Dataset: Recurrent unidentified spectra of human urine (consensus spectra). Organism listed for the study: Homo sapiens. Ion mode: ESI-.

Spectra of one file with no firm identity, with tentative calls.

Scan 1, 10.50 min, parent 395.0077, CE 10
- 113.024 [1] (C5H5O3-)
- 175.024 [1] (C6H7O6-)
- 327.072 [2]
- 359.031 [8] (C12H17Cl2O8- (HCl lost))
- 376.987 [2]
- 395.007 [100] (C12H18Cl3O8- (precursor))
Call: Tentatively Sucralose, OCC1OC(OC2(CCl)OC(CCl)C(O)C2O)C(O)C(O)C1Cl or a related isomer (C12H19Cl3O8, [M-H]-).
Structure candidates for C12H19Cl3O8 [M-H]-, most likely first: Sucralose, OCC1OC(OC2(CCl)OC(CCl)C(O)C2O)C(O)C(O)C1Cl: 58%; something else: 42%

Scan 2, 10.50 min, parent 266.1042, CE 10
- 102.056 [1] (C4H8NO2- (C9H8O3 lost))
- 160.061 [1] (C6H10NO4- (C7H6O lost))
- 198.023 [1]
- 219.846 [1]
- 220.062 [6] (C11H10NO4- (C2H6O lost))
- 222.114 [2] (C12H16NO3- (CO2 lost))
- 266.103 [100] (C13H16NO5- (precursor))
Call: Best ion formula, uncertain: C13H16NO5-.
Structure candidates for C13H17NO5 [M-H]-, most likely first: ethyl 2-[(3,4-dimethoxybenzoyl)amino]acetate, CCOC(=O)CNC(=O)c1ccc(OC)c(OC)c1: 10%; 3-(ethoxycarbonylamino)-3-(4-methoxyphenyl)propanoic acid, CCOC(=O)NC(CC(=O)O)c1ccc(OC)cc1: 5%; something else: 85%

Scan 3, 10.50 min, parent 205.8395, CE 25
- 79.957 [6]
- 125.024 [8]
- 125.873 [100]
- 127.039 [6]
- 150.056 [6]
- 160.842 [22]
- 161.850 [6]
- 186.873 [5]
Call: Reads as inorganic or metal-containing ion.

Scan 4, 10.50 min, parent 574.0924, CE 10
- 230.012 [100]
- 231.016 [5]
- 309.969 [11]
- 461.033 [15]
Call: Tentative formulas, best first: C19H28NO15S2-, score 0.11; C22H24NO15S-, score 0.11. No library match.

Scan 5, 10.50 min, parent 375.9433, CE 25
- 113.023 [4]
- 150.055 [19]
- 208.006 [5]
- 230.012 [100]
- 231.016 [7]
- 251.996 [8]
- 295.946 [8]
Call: Tentative formulas, best first: C13H5Cl2FNO7-, score 0.24. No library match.

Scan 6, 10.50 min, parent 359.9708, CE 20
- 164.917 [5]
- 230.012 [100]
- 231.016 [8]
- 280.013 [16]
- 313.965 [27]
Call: Mass differences fit CH2O2 to 313.965, SO3 to 280.013. Formula: undetermined. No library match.

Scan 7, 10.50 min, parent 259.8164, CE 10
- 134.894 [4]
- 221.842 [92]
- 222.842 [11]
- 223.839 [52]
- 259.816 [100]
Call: Reads as inorganic or metal-containing ion.

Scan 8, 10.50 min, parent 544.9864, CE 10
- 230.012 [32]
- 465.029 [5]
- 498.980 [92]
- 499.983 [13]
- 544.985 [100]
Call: Reads as inorganic or metal-containing ion.

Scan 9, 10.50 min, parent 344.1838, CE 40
- 85.029 [19] (C4H5O2-)
- 98.025 [62] (C4H4NO2-)
- 116.072 [100] (C5H10NO2-)
- 124.077 [57] (C7H10NO-)
- 193.020 [19]
- 211.145 [21] (C11H19N2O2- (C4H7NO4 lost))
- 216.010 [33]
- 221.166 [30] (C13H21N2O- (C2H5NO5 lost))
- 247.145 [23] (C14H19N2O2- (CH7NO4 lost))
- 309.146 [30] (C15H21N2O5- (H2O + NH3 lost))
Call: Best ion formula, uncertain: C15H26N3O6-.
Structure candidates for C15H27N3O6 [M-H]-, most likely first: Asp-Ile-Val, CCC(C)C(NC(=O)C(N)CC(=O)O)C(=O)NC(C(=O)O)C(C)C: 18%; Asp-Leu-Val, CC(C)CC(NC(=O)C(N)CC(=O)O)C(=O)NC(C(=O)O)C(C)C: 10%; Val-Glu-Val, CC(C)C(N)C(=O)NC(CCC(=O)O)C(=O)NC(C(=O)O)C(C)C: 4%; Glu-Val-Val, CC(C)C(NC(=O)C(NC(=O)C(N)CCC(=O)O)C(C)C)C(=O)O: 4%; something else: 64%

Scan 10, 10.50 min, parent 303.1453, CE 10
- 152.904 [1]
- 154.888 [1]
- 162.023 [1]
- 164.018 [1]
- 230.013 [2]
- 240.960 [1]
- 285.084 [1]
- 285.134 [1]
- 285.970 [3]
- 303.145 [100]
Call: Best ion formula, uncertain: C14H23O7-. This scan alone may not settle the call.

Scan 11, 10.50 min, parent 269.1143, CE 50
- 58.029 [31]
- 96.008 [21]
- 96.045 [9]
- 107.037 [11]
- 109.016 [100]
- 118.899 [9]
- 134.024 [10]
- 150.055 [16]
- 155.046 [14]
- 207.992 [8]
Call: Tentative formulas, best first: C12H17N2O5-, score 0.63. Top candidate: [M-H]- of C12H18N2O5. If C12H17N2O5-: fragment formulas: 155.046 C6H7N2O3-, 150.055 C8H8NO2-, 134.024 C7H4NO2-, 96.045 C5H6NO-, 96.008 C4H2NO2-, 58.029 C2H4NO-. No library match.

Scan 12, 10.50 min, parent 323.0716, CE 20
- 174.956 [6]
- 194.028 [100] (C9H8NO2S- (C5H7NO3 lost))
- 255.019 [4]
Call: Best ion formula, uncertain: C14H15N2O5S-.

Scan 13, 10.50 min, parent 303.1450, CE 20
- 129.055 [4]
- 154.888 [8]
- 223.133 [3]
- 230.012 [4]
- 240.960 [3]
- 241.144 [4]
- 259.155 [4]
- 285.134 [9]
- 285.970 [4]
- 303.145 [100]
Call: Best ion formula, uncertain: C14H23O7-.

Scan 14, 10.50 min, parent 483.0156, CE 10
- 230.012 [55] (C8H8NO5S-)
- 231.016 [3]
- 483.015 [100] (C16H16N2NaO10S2- (precursor))
Call: Ion formula C16H16N2NaO10S2-; adduct and structure open. This ion alone may not settle the call.

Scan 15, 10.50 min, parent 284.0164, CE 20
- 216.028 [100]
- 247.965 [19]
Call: Tentative formulas, best first: C9H6N3O8-, score 0.41. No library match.

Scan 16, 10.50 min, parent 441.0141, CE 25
- 113.024 [71] (C5H5O3-)
- 174.956 [91] (C3H5Cl2O4-)
- 175.024 [24] (C6H7O6-)
- 216.967 [31] (C5H7Cl2O5-)
- 265.003 [24] (C10H11Cl2O4- (C3H9ClO6 lost))
- 265.106 [96]
- 304.914 [100]
- 359.031 [39] (C12H17Cl2O8- (CH3ClO2 lost))
- 383.044 [28]
- 395.008 [60] (C12H18Cl3O8- (CH2O2 lost))
Call: Ion formula C13H20Cl3O10-; adduct and structure open.

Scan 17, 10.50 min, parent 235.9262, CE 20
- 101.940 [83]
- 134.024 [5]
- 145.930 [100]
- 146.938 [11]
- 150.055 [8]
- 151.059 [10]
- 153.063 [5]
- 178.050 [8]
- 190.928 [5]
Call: Reads as inorganic or metal-containing ion.

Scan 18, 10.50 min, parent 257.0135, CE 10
- 80.965 [1] (HO3S- (C10H8O3 lost))
- 177.056 [5] (C10H9O3- (SO3 lost))
- 194.046 [1]
- 210.950 [2]
- 213.114 [1]
- 228.960 [1]
- 257.013 [100] (C10H9O6S- (precursor))
Call: Best ion formula, uncertain: C10H9O6S-.
Structure candidates for C10H10O6S [M-H]-, most likely first: methyl 3-(4-sulfooxyphenyl)prop-2-enoate, COC(=O)C=Cc1ccc(OS(=O)(=O)O)cc1: 10%; [4-(2-methoxy-3-oxoprop-1-enyl)phenyl] hydrogen sulfate, COC(C=O)=Cc1ccc(OS(=O)(=O)O)cc1: 4%; something else: 86%

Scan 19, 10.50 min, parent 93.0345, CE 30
- 65.039 [6] (C5H5- (CO lost))
- 75.024 [1]
- 93.034 [100] (C6H5O- (precursor))
Call: Tentatively Phenol, Oc1ccccc1 or a related isomer (C6H6O, [M-H]-). Class: Phenols.
Structure candidates for C6H6O [M-H]-, most likely first: Phenol, Oc1ccccc1: 45%; 3-methylidenecyclopenta-1,4-dien-1-ol, C=C1C=CC(O)=C1: 3%; something else: 52%

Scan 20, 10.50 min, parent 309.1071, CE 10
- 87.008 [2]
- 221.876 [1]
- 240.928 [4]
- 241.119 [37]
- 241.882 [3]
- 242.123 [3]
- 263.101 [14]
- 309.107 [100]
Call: Mass differences fit CH2O2 to 263.101. By mass alone: 87.008 C3H3O3-. Formula: undetermined. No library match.

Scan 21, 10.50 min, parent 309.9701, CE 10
- 160.842 [9]
- 230.013 [100] (C8H8NO5S- (SO3 lost))
- 231.016 [7]
Call: C8H8NO8S2-; most likely C8H9NO8S2 as [M-H]-. No structure assigned. This scan alone may not settle the call.

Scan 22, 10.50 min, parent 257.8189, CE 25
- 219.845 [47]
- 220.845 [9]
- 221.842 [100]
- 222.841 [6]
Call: Reads as inorganic or metal-containing ion.

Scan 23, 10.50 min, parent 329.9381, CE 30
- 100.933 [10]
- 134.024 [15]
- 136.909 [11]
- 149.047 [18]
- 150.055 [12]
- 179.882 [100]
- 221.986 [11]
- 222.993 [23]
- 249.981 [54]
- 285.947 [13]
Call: Mass differences fit CO2 to 285.947, SO3 to 249.981. Formula: undetermined. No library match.

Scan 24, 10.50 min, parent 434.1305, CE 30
- 85.028 [4]
- 87.008 [100] (C3H3O3-)
- 96.959 [7]
- 98.060 [11] (C5H8NO-)
- 113.023 [14] (C5H5O3-)
- 160.841 [15]
- 170.045 [8] (C7H8NO4-)
- 230.012 [22]
- 258.134 [7] (C12H20NO5- (C5H4O7 lost))
- 367.161 [5]
Call: Best ion formula, uncertain: C17H24NO12-.
Structure candidates for C17H25NO12 [M-H]-, most likely first: CC(=O)NC1C(O)CC(O)(C(=O)O)OC1C(OC(C)=O)C(COC(C)=O)OC(C)=O: 18%; CC(=O)NC1C(OC(C)=O)CC(O)(C(=O)O)OC1C(OC(C)=O)C(O)COC(C)=O: 6%; CC(=O)NC1C(OC(C)=O)CC(O)(C(=O)O)OC1C(O)C(COC(C)=O)OC(C)=O: 5%; something else: 71%

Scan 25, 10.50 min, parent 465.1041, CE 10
- 113.024 [1] (C5H5O3-)
- 175.025 [1] (C6H7O6-)
- 289.072 [2] (C15H13O6- (C6H8O6 lost))
- 327.072 [1] (C14H15O9- (C7H6O3 lost))
- 397.114 [13]
- 465.103 [100] (C21H21O12- (precursor))
Call: C21H21O12-; most likely C21H22O12 as [M-H]-. No structure assigned.
Structure candidates for C21H22O12 [M-H]-, most likely first: COc1ccc(C2COc3c(cc(O)cc3OC3OC(C(=O)O)C(O)C(O)C3O)O2)cc1O: 18%; Epicatechin-3'-glucuronide, O=C(O)C1OC(Oc2cc(C3Oc4cc(O)cc(O)c4CC3O)ccc2O)C(O)C(O)C1O: 11%; Epicatechin-7-glucuronide, O=C(O)C1OC(Oc2cc(O)c3c(c2)OC(c2ccc(O)c(O)c2)C(O)C3)C(O)C(O)C1O: 8%; Catechin 5-glucuronide, O=C(O)C1OC(Oc2cc(O)cc3c2CC(O)C(c2ccc(O)c(O)c2)O3)C(O)C(O)C1O: 5%; Epicatechin-4'-glucuronide, O=C(O)C1OC(Oc2ccc(C3Oc4cc(O)cc(O)c4CC3O)cc2O)C(O)C(O)C1O: 4%; something else: 54%

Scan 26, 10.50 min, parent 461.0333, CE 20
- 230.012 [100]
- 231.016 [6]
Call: Ion formula C16H17N2O10S2-; adduct and structure open.

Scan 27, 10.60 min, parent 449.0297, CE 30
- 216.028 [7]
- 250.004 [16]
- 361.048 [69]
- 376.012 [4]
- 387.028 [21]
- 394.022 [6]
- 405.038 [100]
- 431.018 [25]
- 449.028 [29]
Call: Mass differences fit H2O to 431.018, CO2 to 405.038. Tentative formulas, best first: C18H13N2O10S-, score 0.10. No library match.

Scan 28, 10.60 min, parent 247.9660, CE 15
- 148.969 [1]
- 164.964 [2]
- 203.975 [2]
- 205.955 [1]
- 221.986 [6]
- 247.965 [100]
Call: Reads as inorganic or metal-containing ion.

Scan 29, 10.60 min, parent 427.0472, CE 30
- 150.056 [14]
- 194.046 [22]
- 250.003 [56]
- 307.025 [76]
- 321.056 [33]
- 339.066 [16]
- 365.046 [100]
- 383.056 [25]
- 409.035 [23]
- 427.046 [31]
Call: Mass differences fit H2O to 409.035, CO2 to 383.056. Tentative formulas, best first: C18H17Cl2N2O6-, score 0.13. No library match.

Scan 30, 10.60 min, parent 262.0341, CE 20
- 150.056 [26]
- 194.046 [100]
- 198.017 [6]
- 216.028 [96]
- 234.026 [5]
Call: Mass differences fit CH2O2 to 216.028. Tentative formulas, best first: C10H10F2NO3S-, score 0.16. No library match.

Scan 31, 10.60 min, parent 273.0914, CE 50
- 82.029 [5] (C4H4NO- (C7H13NO3S lost))
- 84.008 [30] (C3H2NO2- (C8H15NO2S lost))
- 110.024 [5] (C5H4NO2- (C6H13NO2S lost))
- 114.055 [100] (C5H8NO2- (C6H9NO2S lost))
- 115.059 [4]
- 160.040 [19] (C9H6NO2- (C2H11NO2S lost))
- 215.975 [9]
Call: Best ion formula, uncertain: C11H17N2O4S-.

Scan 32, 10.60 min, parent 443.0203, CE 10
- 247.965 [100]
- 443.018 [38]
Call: Reads as inorganic or metal-containing ion. This scan alone may not settle the call.

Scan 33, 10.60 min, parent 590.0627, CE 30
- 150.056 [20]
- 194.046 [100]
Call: Tentative formulas, best first: C14H25NO22P-, score 0.10; C21H20NO19-, score 0.09. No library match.

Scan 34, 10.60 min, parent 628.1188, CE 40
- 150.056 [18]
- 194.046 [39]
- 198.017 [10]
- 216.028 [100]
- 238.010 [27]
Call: Tentative formulas, best first: C25H26NO18-, score 0.12. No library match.
